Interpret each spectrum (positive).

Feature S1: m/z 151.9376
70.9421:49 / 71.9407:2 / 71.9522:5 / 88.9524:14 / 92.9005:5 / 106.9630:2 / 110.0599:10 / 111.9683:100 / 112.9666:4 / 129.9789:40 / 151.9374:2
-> Likely inorganic or metal-containing ion. Retention time: 149 s.

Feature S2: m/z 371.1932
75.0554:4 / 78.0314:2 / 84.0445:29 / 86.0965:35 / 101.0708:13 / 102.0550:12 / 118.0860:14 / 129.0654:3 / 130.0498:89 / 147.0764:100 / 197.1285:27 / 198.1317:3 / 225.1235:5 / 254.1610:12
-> Ion C16H27N4O6+, likely [M+H]+ of C16H26N4O6; structure open. Retention time: 144 s.
Fragment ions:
84.0445 C4H6NO+
86.0965 C5H12N+
101.0708 C4H9N2O+
102.0550 C4H8NO2+
118.0860 C5H12NO2+
130.0498 C5H8NO3+
147.0764 C5H11N2O3+
197.1285 C10H17N2O2+
225.1235 C11H17N2O3+
Ranked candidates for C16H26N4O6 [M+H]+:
CC(C)CC(NC(=O)C1CCC(=O)N1)C(=O)NC(CCC(N)=O)C(=O)O (in silico): 0.07
CCC(C)C(NC(=O)C1CCC(=O)N1)C(=O)NC(CCC(N)=O)C(=O)O (in silico): 0.05
something else: 0.88

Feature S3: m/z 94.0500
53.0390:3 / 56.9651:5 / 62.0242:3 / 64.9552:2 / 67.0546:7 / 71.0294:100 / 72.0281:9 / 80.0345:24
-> Best ion formula, uncertain: C2H8NO3+. This ion alone may not settle the call. Much of the strong signal is not assigned to this ion. Retention time: 103 s.

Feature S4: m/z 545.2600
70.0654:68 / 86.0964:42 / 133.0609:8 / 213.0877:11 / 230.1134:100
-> Low-mass fragments fit 86.0964 C5H12N+, 70.0654 C4H8N+. Commonly read as 86.0964 (leucine or isoleucine immonium), 70.0654 (proline immonium), though other structures fit. Ranked ion formulas (unconfirmed): C27H37N4O8+ (score 0.24, explains 100%). Retention time: 110 s.

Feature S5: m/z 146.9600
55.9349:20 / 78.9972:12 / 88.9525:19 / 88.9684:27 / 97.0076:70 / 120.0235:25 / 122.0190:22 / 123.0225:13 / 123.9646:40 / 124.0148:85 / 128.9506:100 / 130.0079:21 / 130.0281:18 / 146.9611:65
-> Likely inorganic or metal-containing ion. Retention time: 161 s.

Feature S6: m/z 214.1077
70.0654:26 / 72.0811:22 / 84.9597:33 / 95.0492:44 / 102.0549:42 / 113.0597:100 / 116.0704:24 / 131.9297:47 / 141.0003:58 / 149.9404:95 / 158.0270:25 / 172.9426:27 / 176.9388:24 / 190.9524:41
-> Ion C10H16NO4+, likely [M+H]+ of C10H15NO4; structure open. Much of the strong signal is not assigned to this ion. Retention time: 81 s.

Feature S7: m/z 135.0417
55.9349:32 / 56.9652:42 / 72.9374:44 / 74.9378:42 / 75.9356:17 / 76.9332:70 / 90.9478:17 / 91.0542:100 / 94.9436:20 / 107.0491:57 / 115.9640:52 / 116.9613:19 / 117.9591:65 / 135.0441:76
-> Ion C8H7O2+, likely [M+H]+ of C8H6O2; structure open. Much of the strong signal is not assigned to this ion. Retention time: 91 s.

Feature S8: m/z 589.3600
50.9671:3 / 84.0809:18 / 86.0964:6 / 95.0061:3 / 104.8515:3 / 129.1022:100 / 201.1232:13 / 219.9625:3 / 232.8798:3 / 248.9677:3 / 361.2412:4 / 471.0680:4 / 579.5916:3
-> Low-mass fragments fit 129.1022 C6H13N2O+, 86.0964 C5H12N+, 84.0809 C5H10N+. Commonly read as 84.0809 (lysine or pipecolate immonium), though other structures fit. Retention time: 110 s.

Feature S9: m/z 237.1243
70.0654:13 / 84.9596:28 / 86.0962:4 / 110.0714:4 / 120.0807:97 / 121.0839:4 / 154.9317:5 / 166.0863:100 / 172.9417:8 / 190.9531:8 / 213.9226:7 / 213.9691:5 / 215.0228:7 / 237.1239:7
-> Low-mass fragments fit 120.0807 C8H10N+, 70.0654 C4H8N+. Commonly read as 120.0807 (phenylalanine immonium), though other structures fit. Retention time: 84 s.

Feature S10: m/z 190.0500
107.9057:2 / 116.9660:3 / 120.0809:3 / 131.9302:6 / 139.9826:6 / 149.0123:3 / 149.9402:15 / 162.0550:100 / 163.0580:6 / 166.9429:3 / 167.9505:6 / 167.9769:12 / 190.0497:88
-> [M+H]+ of C10H7NO3, probably Kynurenic acid, O=C(O)c1cc(=O)c2ccccc2[nH]1. Retention time: 135 s.
Fragment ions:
162.0550 C9H8NO2+ loss of CO
190.0497 C10H8NO3+ precursor
Ranked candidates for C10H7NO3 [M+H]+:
Kynurenic acid, O=C(O)c1cc(=O)c2ccccc2[nH]1: 0.75
something else: 0.25

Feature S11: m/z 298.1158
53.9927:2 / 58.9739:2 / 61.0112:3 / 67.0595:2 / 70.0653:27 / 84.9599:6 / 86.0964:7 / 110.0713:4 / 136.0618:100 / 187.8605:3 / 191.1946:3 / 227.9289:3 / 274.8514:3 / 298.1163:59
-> Best ion formula, uncertain: C14H17N3NaO3+. This ion alone may not settle the call. Retention time: 114 s.

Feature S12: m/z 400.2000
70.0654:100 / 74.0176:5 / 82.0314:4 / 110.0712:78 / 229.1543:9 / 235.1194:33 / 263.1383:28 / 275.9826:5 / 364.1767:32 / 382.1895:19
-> [M+H]+ of C20H25N5O4; a weak lead is NC(Cc1cnc[nH]1)C(=O)N1CCCC1C(=O)NC(Cc1ccccc1)C(=O)O or something close to it. Likely class: Polypeptides. Retention time: 88 s.
Fragment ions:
70.0654 C4H8N+
110.0712 C5H8N3+
229.1543 C11H21N2O3+
235.1194 C11H15N4O2+
263.1383 C14H19N2O3+
364.1767 C20H22N5O2+ loss of 2 H2O
Ranked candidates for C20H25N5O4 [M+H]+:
NC(Cc1cnc[nH]1)C(=O)N1CCCC1C(=O)NC(Cc1ccccc1)C(=O)O: 0.58
something else: 0.42

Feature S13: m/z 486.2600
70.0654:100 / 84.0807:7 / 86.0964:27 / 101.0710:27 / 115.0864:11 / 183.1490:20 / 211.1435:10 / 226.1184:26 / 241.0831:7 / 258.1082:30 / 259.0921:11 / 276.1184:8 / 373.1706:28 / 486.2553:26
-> Low-mass fragments fit 115.0864 C5H11N2O+, 101.0710 C4H9N2O+, 86.0964 C5H12N+, 84.0807 C5H10N+, 70.0654 C4H8N+. Commonly read as 86.0964 (leucine or isoleucine immonium), 70.0654 (proline immonium), though other structures fit. Ranked ion formulas (unconfirmed): C26H36N3O6+ (score 0.45, explains 72%). Retention time: 87 s.

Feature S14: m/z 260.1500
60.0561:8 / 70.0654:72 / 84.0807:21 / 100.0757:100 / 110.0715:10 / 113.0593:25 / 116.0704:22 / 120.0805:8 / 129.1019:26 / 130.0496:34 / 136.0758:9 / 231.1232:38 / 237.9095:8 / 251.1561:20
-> Low-mass fragments fit 130.0496 C5H8NO3+, 116.0704 C5H10NO2+, 113.0593 C6H9O2+, 110.0715 C5H8N3+, 100.0757 C5H10NO+, 84.0807 C5H10N+, 70.0654 C4H8N+. Commonly read as 84.0807 (lysine or pipecolate immonium), 70.0654 (proline immonium), though other structures fit. Ranked ion formulas (unconfirmed): C12H22NO5+ (score 0.26, explains 66%). Retention time: 143 s.

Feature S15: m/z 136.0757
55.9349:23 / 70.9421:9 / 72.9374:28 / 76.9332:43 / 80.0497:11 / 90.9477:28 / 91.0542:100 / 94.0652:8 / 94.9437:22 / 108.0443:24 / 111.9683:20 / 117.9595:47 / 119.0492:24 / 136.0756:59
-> Composition C8H10NO+; not identified further. Retention time: 119 s.

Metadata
Source given for the study: food fermentation metagenome
Mass spectrometer: Q Exactive
Preparation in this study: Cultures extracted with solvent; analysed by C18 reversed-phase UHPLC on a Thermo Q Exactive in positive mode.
Method: C18 RP-UHPLC positive, Q Exactive
Dataset: cheese cultures - Jan 2018
Tags: cheese, bacteria, fungi, untargeted
